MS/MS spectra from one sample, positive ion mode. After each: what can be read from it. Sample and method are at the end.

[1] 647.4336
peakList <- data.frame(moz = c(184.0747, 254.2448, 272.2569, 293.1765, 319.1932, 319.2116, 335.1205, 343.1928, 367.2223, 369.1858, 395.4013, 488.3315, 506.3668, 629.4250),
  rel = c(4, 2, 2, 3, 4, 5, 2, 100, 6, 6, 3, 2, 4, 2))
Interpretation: No annotation. Eluted at 111 s.

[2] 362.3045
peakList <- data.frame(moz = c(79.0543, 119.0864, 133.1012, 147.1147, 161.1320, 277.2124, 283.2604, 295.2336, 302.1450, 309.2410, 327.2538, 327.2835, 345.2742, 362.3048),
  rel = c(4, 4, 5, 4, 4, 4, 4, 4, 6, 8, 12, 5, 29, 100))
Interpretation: Ion formula probably C23H40NO2+. This scan alone may not settle the call. Eluted at 250 s.

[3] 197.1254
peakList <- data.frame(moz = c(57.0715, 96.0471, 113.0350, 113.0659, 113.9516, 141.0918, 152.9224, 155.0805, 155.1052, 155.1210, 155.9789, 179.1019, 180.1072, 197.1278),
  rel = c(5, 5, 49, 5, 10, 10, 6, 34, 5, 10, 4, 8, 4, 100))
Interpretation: No annotation. Eluted at 300 s.

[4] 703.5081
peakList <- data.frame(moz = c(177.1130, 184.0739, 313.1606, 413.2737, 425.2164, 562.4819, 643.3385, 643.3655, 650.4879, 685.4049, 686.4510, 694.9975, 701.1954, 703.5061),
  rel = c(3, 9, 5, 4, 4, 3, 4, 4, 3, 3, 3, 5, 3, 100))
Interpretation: Not annotated. Eluted at 206 s.

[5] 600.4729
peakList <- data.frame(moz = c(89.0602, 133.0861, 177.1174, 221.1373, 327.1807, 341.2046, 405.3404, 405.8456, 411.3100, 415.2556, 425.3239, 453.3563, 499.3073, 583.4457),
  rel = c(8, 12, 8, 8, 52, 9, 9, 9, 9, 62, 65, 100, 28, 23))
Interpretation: Neutral losses: NH3 to 583.4457. By mass alone: 133.0861 C6H13O3+, 89.0602 C4H9O2+. Eluted at 217 s.

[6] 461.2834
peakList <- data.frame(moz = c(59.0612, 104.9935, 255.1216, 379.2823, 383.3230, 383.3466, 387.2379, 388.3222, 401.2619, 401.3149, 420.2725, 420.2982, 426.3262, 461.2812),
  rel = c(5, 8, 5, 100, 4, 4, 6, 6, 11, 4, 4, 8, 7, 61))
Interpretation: Neutral losses: C2H4O2 to 401.2619. By mass alone: 59.0612 C2H7N2+. Eluted at 167 s.

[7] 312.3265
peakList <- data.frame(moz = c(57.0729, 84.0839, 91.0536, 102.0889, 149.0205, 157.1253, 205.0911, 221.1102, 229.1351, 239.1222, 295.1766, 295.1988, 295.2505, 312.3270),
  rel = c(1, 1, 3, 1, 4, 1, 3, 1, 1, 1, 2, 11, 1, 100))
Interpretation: By mass alone: 91.0536 C7H7+. Eluted at 270 s.

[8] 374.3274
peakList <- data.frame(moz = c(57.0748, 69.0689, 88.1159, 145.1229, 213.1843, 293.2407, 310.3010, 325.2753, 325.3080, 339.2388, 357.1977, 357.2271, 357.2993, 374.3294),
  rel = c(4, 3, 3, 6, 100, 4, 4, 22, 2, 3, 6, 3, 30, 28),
  annotation = c(NA, NA, NA, "C8H17O2+", "C13H25O2+", NA, NA, "C20H37O3+ (loss of CH7NO)", NA, NA, NA, NA, "C21H41O4+ (loss of NH3)", "precursor"))
Interpretation: Ion formula probably C21H44NO4+. This scan alone may not settle the call. Eluted at 219 s.

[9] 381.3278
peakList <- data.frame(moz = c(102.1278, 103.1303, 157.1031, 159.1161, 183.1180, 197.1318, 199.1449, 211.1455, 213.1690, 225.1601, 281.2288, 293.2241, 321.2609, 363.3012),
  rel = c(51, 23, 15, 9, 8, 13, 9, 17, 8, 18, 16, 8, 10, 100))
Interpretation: By mass alone: 159.1161 C12H15+, 102.1278 C6H16N+. Eluted at 270 s.

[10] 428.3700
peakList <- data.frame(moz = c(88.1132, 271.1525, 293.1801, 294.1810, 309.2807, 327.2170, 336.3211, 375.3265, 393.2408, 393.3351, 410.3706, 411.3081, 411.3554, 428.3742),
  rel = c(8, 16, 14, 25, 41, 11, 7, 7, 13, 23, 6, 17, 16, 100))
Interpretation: Unassigned. Eluted at 110 s.

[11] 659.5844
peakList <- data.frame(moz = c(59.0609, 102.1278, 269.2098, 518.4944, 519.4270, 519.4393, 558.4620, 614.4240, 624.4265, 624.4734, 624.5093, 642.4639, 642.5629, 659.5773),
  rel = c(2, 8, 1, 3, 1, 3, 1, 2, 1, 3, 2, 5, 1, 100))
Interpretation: By mass alone: 102.1278 C6H16N+, 59.0609 C2H7N2+. Eluted at 296 s.

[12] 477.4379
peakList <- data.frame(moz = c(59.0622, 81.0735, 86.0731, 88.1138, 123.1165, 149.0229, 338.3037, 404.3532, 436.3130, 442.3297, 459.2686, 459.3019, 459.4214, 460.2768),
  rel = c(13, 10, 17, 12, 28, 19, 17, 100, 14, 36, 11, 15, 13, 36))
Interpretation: By mass alone: 123.1165 C9H15+. Eluted at 232 s.

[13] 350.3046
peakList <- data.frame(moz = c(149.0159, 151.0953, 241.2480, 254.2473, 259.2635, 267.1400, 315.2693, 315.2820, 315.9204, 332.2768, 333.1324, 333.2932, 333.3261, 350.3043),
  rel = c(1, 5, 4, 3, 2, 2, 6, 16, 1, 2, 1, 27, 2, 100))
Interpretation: Ion formula probably C22H40NO2+. Eluted at 151 s.

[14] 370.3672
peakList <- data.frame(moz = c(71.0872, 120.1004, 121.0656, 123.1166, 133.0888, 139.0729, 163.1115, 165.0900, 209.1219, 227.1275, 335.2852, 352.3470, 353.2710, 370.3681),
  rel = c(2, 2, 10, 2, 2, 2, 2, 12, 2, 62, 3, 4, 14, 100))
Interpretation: Ion formula probably C23H48NO2+. Eluted at 92 s.

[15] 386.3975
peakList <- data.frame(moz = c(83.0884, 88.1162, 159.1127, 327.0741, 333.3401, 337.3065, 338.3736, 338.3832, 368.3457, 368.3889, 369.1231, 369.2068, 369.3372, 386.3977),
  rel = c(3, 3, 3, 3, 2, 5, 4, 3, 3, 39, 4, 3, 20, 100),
  annotation = c(NA, NA, NA, NA, NA, NA, NA, NA, NA, "C24H50NO+ (loss of H2O)", NA, NA, NA, "precursor"))
Interpretation: Ion formula probably C24H52NO2+. This scan alone may not settle the call. Eluted at 275 s.

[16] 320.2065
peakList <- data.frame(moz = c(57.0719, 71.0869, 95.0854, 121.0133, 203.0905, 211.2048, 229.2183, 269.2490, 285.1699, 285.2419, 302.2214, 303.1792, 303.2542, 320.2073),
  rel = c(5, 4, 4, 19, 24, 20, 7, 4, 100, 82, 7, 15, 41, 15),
  annotation = c(NA, NA, "C7H11+", "C3H5O5+", "C9H15O5+", "C14H27O+", NA, NA, "C15H25O5+ (loss of H2O + NH3)", NA, NA, "C15H27O6+ (loss of NH3)", NA, "precursor"))
Interpretation: Ion formula probably C15H30NO6+. The call may need more than this one scan. Eluted at 102 s.

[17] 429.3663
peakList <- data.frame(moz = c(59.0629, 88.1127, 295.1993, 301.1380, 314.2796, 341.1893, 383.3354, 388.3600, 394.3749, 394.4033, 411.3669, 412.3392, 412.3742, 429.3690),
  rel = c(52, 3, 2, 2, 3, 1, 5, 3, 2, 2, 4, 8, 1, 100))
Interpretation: Neutral losses: NH3 to 412.3392. By mass alone: 88.1127 C5H14N+. Eluted at 250 s.

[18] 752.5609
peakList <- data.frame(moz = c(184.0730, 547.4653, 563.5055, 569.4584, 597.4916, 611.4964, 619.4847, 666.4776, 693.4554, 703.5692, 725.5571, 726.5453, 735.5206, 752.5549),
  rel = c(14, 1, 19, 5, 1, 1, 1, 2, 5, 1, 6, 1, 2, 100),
  annotation = c("C5H15NO4P+", NA, NA, NA, NA, NA, "C38H68O4P+", "C42H67O4P+•", NA, NA, NA, "C41H77NO7P+ (loss of C2H2)", NA, "precursor"))
Interpretation: Ion formula probably C43H79NO7P+. This scan alone may not settle the call. Eluted at 341 s.

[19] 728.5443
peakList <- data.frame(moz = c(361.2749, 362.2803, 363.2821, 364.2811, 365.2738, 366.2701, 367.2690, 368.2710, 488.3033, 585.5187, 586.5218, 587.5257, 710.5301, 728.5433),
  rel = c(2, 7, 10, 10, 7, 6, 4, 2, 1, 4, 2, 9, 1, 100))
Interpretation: Neutral losses: H2O to 710.5301, C2H8NO4P to 587.5257. Eluted at 398 s.

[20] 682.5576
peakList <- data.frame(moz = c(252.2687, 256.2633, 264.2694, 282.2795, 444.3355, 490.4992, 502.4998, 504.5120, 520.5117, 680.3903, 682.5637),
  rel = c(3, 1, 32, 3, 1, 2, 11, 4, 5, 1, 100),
  annotation = c("C17H34N+", NA, "C18H34N+", "C18H36NO+", NA, "C33H64NO+", "C34H64NO+", "C34H66NO+", NA, NA, "precursor"))
Interpretation: Likely the lipid HexCer 34:1;O2 (C40H77NO8, [M+H-H2O]+). Eluted at 368 s.

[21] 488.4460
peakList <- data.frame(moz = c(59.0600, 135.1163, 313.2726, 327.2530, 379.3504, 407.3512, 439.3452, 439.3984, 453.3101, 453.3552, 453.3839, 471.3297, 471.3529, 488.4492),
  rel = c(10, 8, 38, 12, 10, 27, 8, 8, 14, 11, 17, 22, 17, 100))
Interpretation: By mass alone: 135.1163 C10H15+, 59.0600 C2H7N2+. Eluted at 283 s.

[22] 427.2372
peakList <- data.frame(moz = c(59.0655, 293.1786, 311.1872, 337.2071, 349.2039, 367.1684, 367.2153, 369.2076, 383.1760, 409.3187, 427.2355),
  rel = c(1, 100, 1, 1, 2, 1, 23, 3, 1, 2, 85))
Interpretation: Formula candidates: C28H31N2O2+ (85% of fragment height). Neutral losses: C2H4O2 to 367.2153. Eluted at 115 s.

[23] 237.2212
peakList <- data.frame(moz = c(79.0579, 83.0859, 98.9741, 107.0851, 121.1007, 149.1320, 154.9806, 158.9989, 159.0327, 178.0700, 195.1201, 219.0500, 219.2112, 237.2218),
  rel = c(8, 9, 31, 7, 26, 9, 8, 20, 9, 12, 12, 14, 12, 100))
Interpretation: The ion is C16H29O+. May be an in-source fragment. Eluted at 114 s.

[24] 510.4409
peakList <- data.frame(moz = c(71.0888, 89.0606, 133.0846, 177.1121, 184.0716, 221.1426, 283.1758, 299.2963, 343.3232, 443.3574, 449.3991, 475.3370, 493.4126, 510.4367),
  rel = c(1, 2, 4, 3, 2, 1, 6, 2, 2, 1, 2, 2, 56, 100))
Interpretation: Formula candidates: C33H56N3O+ (38% of fragment height). Top candidate: [M+H]+ of C33H55N3O. Neutral losses: NH3 to 493.4126. Eluted at 180 s.

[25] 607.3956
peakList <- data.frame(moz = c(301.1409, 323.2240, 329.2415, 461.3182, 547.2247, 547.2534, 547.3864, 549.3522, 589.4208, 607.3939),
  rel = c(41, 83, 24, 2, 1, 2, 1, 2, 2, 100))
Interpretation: Formula candidates: C33H55N2O8+ (86% of fragment height). Eluted at 192 s.

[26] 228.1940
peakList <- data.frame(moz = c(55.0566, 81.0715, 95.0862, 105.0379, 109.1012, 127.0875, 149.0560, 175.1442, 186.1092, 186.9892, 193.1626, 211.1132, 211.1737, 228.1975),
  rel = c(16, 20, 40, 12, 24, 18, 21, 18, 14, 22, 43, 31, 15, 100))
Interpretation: By mass alone: 109.1012 C8H13+. Eluted at 109 s.

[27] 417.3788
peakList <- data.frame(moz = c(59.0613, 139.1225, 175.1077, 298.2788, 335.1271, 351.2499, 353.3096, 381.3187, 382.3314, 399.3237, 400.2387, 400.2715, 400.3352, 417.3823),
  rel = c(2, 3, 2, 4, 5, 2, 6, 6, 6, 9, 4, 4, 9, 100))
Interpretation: By mass alone: 139.1225 C8H15N2+. Eluted at 121 s.

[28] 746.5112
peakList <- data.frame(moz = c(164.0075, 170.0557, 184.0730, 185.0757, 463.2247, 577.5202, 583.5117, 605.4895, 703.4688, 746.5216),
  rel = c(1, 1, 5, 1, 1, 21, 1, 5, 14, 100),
  annotation = c("C2H8NNaO4P+", NA, NA, NA, NA, "C37H69O4+", NA, "C39H66NaO3+", "C39H69NaO7P+ (loss of C2H5N)", NA))
Interpretation: Ion formula probably C41H74NNaO7P+. Class: Glycerophospholipids. Eluted at 398 s.

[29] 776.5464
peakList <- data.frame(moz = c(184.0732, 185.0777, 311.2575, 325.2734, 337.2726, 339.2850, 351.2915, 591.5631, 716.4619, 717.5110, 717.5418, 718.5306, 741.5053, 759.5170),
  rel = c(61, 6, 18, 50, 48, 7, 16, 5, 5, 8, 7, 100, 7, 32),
  annotation = c("C5H15NO4P+", NA, "C19H35O3+", "C20H37O3+", "C21H37O3+", NA, "C25H37N+•", NA, NA, NA, "C40H78O8P+ (loss of CHNO2)", NA, "C41H74O9P+ (loss of H2O + NH3)", "C41H76O10P+ (loss of NH3)"))
Interpretation: The ion is C41H79NO10P+. Class: Glycerophospholipids. Eluted at 304 s.

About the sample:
Organism: Mus musculus
Genotype: wild type
Method: QTOF positive mode
Material: macrophages
Treatment: adipocyte conditioned medium, BSA
Dataset: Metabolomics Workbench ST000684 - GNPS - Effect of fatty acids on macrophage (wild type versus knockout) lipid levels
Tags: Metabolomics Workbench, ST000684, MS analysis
